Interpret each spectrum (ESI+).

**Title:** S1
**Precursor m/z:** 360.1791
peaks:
mz 163.0758 intensity 100 [C10H11O2+ loss of C10H15NO3]
mz 105.0347 intensity 24 [C7H5O+]
mz 343.1538 intensity 14 [C20H23O5+ loss of NH3]
mz 360.1788 intensity 2 [precursor]
Annotation: [M+NH4]+ of C20H22O5; a weak lead is Di(propylene glycol) dibenzoate, CC(COCC(C)OC(=O)c1ccccc1)OC(=O)c1ccccc1 or something close to it. (p = 0.58). RT = 61 s.
Possible structures for C20H22O5 [M+NH4]+ (probability): Di(propylene glycol) dibenzoate, CC(COCC(C)OC(=O)c1ccccc1)OC(=O)c1ccccc1 0.40; 3-(3-benzoyloxypropoxy)propyl benzoate, O=C(OCCCOCCCOC(=O)c1ccccc1)c1ccccc1 0.08; 2-(2-benzoyloxypropoxy)propyl benzoate, CC(COC(=O)c1ccccc1)OCC(C)OC(=O)c1ccccc1 0.04; 2-(1-benzoyloxypropan-2-yloxy)propyl benzoate, CC(COC(=O)c1ccccc1)OC(C)COC(=O)c1ccccc1 0.03; something else 0.45

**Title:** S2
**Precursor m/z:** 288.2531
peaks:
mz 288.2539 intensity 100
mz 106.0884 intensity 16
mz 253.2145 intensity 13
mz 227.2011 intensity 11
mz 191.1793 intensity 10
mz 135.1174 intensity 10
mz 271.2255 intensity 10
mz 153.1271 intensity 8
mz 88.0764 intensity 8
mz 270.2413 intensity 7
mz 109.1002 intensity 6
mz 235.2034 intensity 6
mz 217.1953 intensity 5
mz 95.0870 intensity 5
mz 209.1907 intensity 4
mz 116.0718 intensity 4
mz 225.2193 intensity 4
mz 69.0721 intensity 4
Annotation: Composition C16H34NO3+; not identified further. RT = 53 s

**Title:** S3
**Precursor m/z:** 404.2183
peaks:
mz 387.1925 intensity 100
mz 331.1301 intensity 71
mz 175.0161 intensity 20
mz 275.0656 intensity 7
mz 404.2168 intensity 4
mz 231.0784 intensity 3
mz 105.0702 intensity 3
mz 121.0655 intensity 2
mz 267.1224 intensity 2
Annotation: Reads as metal adduct ion. (p = 0.57). RT = 49 s

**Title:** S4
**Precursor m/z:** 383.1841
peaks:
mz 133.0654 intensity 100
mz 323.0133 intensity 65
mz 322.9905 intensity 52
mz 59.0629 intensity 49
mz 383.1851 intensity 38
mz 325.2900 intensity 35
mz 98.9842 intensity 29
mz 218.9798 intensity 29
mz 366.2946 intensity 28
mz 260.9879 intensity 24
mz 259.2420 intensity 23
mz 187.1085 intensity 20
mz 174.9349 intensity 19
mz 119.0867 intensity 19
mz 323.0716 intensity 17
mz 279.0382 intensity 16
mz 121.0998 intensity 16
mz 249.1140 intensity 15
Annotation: Best ion formula, uncertain: C23H27O5+. RT = 61 s

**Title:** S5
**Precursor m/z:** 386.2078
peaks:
mz 313.1194 intensity 100 [C15H22O5P+ loss of C4H11N]
mz 369.1814 intensity 95 [C19H30O5P+ loss of NH3]
mz 257.0573 intensity 12 [C11H14O5P+ loss of C8H19N]
mz 386.2078 intensity 12 [precursor]
mz 83.0513 intensity 9
mz 175.0152 intensity 6 [C6H8O4P+]
mz 227.0478 intensity 3
Annotation: Best ion formula, uncertain: C19H33NO5P+. (p = 0.57). RT = 48 s

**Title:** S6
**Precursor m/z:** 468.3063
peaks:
mz 274.2732 intensity 100 [C16H36NO2+ loss of C6H11O5P]
mz 468.3028 intensity 22
mz 415.0308 intensity 8
mz 451.3638 intensity 7
mz 451.1578 intensity 3
mz 450.2799 intensity 3
mz 104.1113 intensity 3
mz 184.0724 intensity 3
mz 395.1037 intensity 3
Annotation: Composition C22H47NO7P+; not identified further. This scan alone may not settle the call. (p = 0.93). RT = 69 s

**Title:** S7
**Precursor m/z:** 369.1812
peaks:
mz 313.1192 intensity 100 [C17H17N2O4+ loss of C4H8]
mz 369.1841 intensity 56 [precursor]
mz 83.0507 intensity 13
mz 257.0547 intensity 10 [C13H9N2O4+ loss of C8H16]
mz 175.0154 intensity 6
mz 227.0473 intensity 4
mz 147.1148 intensity 3
mz 352.2785 intensity 2
mz 57.0738 intensity 2
Annotation: Best ion formula, uncertain: C21H25N2O4+. (p = 0.73). RT = 48 s

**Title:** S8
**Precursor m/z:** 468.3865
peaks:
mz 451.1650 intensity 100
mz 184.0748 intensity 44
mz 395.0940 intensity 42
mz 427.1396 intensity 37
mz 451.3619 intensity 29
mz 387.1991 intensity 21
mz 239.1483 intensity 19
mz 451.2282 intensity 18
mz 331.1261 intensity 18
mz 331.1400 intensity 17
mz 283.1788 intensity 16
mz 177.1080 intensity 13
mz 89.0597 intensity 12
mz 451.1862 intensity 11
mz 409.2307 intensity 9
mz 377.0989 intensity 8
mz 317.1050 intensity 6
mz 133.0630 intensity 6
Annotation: Neutral losses: NH3 to 451.3619. Fragments with one fitting formula: 89.0597 C4H9O2+. No confident formula. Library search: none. RT = 57 s

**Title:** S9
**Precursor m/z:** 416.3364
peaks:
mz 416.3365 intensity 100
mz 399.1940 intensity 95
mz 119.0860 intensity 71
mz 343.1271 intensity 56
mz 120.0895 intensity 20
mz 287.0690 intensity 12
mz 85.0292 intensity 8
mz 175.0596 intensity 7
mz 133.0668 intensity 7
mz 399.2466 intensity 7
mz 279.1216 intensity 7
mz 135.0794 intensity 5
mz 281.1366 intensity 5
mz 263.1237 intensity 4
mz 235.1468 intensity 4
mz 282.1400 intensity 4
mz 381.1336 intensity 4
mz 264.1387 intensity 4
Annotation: Fragments with one fitting formula: 119.0860 C9H11+, 85.0292 C4H5O2+. No confident formula. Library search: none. RT = 64 s

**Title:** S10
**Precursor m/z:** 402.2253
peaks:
mz 133.0653 intensity 100 [C9H9O+]
mz 251.1276 intensity 57 [C14H19O4+ loss of C9H13NO]
mz 385.1992 intensity 16
mz 402.2227 intensity 4
mz 171.1182 intensity 4
mz 235.1319 intensity 3
mz 105.0724 intensity 2
Annotation: Best ion formula, uncertain: C23H32NO5+. (p = 0.67). RT = 56 s

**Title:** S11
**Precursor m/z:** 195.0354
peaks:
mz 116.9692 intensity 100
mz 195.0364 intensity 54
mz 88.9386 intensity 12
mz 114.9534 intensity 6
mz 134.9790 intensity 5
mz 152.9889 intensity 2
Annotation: Reads as inorganic or metal-containing ion. (p = 0.80). RT = 71 s

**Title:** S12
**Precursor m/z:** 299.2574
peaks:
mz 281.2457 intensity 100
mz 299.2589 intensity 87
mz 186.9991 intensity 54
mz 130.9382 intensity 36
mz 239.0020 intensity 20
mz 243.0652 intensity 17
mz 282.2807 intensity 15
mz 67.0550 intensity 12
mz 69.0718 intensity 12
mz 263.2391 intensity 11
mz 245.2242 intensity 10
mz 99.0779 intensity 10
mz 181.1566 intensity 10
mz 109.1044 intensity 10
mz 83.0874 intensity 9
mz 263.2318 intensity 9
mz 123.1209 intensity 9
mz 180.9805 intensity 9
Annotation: Composition C18H35O3+; not identified further. This scan alone may not settle the call. RT = 61 s

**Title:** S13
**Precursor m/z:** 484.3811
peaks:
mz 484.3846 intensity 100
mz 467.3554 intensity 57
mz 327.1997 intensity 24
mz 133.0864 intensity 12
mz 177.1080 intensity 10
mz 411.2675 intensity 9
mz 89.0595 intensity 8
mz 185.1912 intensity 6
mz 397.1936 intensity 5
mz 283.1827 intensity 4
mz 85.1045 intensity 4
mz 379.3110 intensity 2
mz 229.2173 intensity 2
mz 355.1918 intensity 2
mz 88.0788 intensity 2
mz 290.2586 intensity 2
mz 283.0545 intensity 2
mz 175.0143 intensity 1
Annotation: Best ion formula, uncertain: C24H54NO8+. This scan alone may not settle the call. RT = 69 s

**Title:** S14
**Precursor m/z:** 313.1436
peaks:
mz 149.0233 intensity 100 [C8H5O3+ loss of C11H16O]
mz 91.0558 intensity 77
mz 313.1446 intensity 21 [precursor]
mz 205.0884 intensity 20
mz 121.0297 intensity 4 [C7H5O2+ loss of C12H16O2]
mz 65.0399 intensity 2
Annotation: Likely Benzyl butyl phthalate, CCCCOC(=O)c1ccccc1C(=O)OCc1ccccc1 or a close isomer (C19H20O4, [M+H]+). Likely class: Benzene and substituted derivatives. (p = 0.81). RT = 63 s.
Possible structures for C19H20O4 [M+H]+ (probability): Benzyl butyl phthalate, CCCCOC(=O)c1ccccc1C(=O)OCc1ccccc1 0.45; something else 0.55

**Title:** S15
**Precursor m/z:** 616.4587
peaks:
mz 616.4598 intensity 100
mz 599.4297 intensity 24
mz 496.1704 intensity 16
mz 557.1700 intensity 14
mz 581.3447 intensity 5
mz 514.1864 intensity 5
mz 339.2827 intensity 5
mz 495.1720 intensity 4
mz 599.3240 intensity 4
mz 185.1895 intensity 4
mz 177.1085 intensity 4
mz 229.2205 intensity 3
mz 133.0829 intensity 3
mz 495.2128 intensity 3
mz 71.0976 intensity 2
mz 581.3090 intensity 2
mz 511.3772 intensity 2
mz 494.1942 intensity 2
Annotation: Best ion formula, uncertain: C30H66NO11+. This scan alone may not settle the call. RT = 70 s

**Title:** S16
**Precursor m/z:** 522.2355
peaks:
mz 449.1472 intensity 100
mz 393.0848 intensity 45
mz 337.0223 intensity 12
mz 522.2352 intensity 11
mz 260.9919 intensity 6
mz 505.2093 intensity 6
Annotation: Ranked ion formulas (unconfirmed): C23H40NO10S+ 0.59. Assuming C23H40NO10S+: fragments: 505.2093 C23H37O10S+, 449.1472 C19H29O10S+, 393.0848 C15H21O10S+, 337.0223 C11H13O10S+, 260.9919 C5H9O10S+. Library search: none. RT = 54 s

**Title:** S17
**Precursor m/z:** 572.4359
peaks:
mz 572.4354 intensity 100 [precursor]
mz 555.4089 intensity 23 [C28H59O10+ loss of NH3]
mz 415.2523 intensity 10 [C18H39O10+ loss of C10H23N]
mz 133.0862 intensity 5 [C6H13O3+]
mz 555.1552 intensity 4
mz 177.1120 intensity 3 [C8H17O4+]
mz 89.0610 intensity 3 [C4H9O2+]
mz 185.1866 intensity 2
mz 387.2889 intensity 1
mz 229.2142 intensity 1
mz 221.1378 intensity 1 [C10H21O5+]
mz 273.2374 intensity 1
mz 85.1027 intensity 1
mz 268.0800 intensity 1
mz 371.2260 intensity 1
mz 265.1757 intensity 1
mz 327.2006 intensity 1
mz 371.2346 intensity 1
Annotation: [M+NH4]+ of C28H58O10; a weak lead is CCCCCCCCCCOCCOCCOCCOCCOCCOCCOCCOCCOCCO or something close to it. (p = 0.54). RT = 67 s.
Possible structures for C28H58O10 [M+NH4]+ (probability): CCCCCCCCCCOCCOCCOCCOCCOCCOCCOCCOCCOCCO 0.54; CC(C)CCCCCCCOCCOCCOCCOCCOCCOCCOCCOCCOCCO 0.05; something else 0.41

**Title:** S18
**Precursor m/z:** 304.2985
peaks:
mz 304.3007 intensity 100 [precursor]
mz 212.2379 intensity 17 [C14H30N+ loss of C7H8]
mz 91.0558 intensity 11
mz 58.0686 intensity 3
mz 113.0604 intensity 2
mz 111.1231 intensity 1
mz 244.1408 intensity 1
mz 269.1794 intensity 1
mz 256.2662 intensity 1
mz 287.2025 intensity 1
mz 65.0431 intensity 1
Annotation: Likely Benzododecinium, CCCCCCCCCCCC[N+](C)(C)Cc1ccccc1 or a close isomer (C21H38N, [M]+). This scan alone may not settle the call. (p = 0.89). RT = 56 s.
Possible structures for C21H38N [M]+ (probability): Benzododecinium, CCCCCCCCCCCC[N+](C)(C)Cc1ccccc1 0.89; something else 0.11

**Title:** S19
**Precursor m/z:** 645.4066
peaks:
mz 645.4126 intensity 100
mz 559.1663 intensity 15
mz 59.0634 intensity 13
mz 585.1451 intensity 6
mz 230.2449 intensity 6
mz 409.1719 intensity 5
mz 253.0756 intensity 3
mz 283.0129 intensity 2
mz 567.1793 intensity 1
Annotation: Composition C36H57N2O8+; not identified further. This ion alone may not settle the call. RT = 70 s

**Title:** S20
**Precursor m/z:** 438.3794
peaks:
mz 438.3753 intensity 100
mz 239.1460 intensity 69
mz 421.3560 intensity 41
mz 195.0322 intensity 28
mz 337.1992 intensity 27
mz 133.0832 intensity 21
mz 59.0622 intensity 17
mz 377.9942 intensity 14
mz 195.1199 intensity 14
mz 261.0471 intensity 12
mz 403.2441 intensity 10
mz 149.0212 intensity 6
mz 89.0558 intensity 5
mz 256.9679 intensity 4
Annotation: Best ion formula, uncertain: C23H52NO6+. This spectrum alone may not be enough to confirm it. RT = 69 s

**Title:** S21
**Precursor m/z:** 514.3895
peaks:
mz 514.3893 intensity 100
mz 100.1127 intensity 91
mz 454.1587 intensity 73
mz 415.2085 intensity 56
mz 119.0851 intensity 39 [C9H11+]
mz 497.3664 intensity 34 [C25H53O9+ loss of NH3]
mz 371.2273 intensity 25 [C16H35O9+ loss of C9H21N]
mz 380.1040 intensity 10
mz 133.0848 intensity 10
mz 453.1636 intensity 10
mz 135.0809 intensity 9 [C9H11O+]
mz 320.0905 intensity 8
mz 83.0889 intensity 8
mz 89.0616 intensity 8
mz 281.1405 intensity 6
mz 177.1080 intensity 5
mz 233.0498 intensity 4
mz 512.6714 intensity 4
Annotation: Best ion formula, uncertain: C25H56NO9+. This scan alone may not settle the call. (p = 0.53). RT = 52 s

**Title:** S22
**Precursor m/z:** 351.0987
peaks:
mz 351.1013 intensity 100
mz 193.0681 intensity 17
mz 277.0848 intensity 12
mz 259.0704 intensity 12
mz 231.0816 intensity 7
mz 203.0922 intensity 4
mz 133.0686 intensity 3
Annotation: Composition C19H20KO4+; not identified further. This ion alone may not settle the call. RT = 66 s

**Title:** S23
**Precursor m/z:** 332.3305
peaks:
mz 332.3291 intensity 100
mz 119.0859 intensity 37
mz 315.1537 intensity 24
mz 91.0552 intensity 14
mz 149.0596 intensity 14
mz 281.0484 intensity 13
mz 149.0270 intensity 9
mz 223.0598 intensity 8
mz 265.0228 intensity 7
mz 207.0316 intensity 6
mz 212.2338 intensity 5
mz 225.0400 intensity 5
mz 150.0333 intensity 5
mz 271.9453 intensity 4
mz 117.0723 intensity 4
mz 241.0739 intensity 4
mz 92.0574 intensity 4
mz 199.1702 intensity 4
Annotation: Fragments with one fitting formula: 119.0859 C9H11+, 91.0552 C7H7+. Possible markers: 91.0552 (benzyl or tropylium). No confident formula. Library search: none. RT = 69 s

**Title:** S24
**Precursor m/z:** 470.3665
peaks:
mz 470.3683 intensity 100 [precursor]
mz 453.3389 intensity 42
mz 327.2032 intensity 30 [C14H31O8+ loss of C9H21N]
mz 133.0861 intensity 14 [C6H13O3+]
mz 89.0606 intensity 9 [C4H9O2+]
mz 177.1139 intensity 8 [C8H17O4+]
mz 453.3678 intensity 8
mz 221.1416 intensity 5 [C13H19NO2+•]
mz 239.1418 intensity 4
mz 429.1359 intensity 2
mz 71.0854 intensity 2 [C5H11+]
mz 409.3094 intensity 2
mz 215.1988 intensity 2
mz 259.2196 intensity 2
mz 171.1799 intensity 1
mz 184.0774 intensity 1
mz 288.2926 intensity 1
mz 119.0838 intensity 1
Annotation: Ion C23H52NO8+, likely [M+NH4]+ of C23H48O8; structure open. (p = 0.92). RT = 53 s.
Possible structures for C23H48O8 [M+NH4]+ (probability): CCCCCCCCCOCCOCCOCCOCCOCCOCCOCCO 0.53; something else 0.47

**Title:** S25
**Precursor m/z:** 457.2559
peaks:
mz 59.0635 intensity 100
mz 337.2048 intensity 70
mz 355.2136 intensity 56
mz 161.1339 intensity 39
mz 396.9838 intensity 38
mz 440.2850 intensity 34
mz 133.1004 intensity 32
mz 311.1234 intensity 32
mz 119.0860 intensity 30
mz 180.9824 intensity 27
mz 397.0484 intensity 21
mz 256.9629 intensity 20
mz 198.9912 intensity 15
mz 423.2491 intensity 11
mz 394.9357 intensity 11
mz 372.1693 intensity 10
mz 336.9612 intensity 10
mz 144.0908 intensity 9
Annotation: Fragments with one fitting formula: 161.1339 C12H17+, 119.0860 C9H11+. No confident formula. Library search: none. RT = 62 s

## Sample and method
Method: positive ion mode
Run type: pooled QC
Study: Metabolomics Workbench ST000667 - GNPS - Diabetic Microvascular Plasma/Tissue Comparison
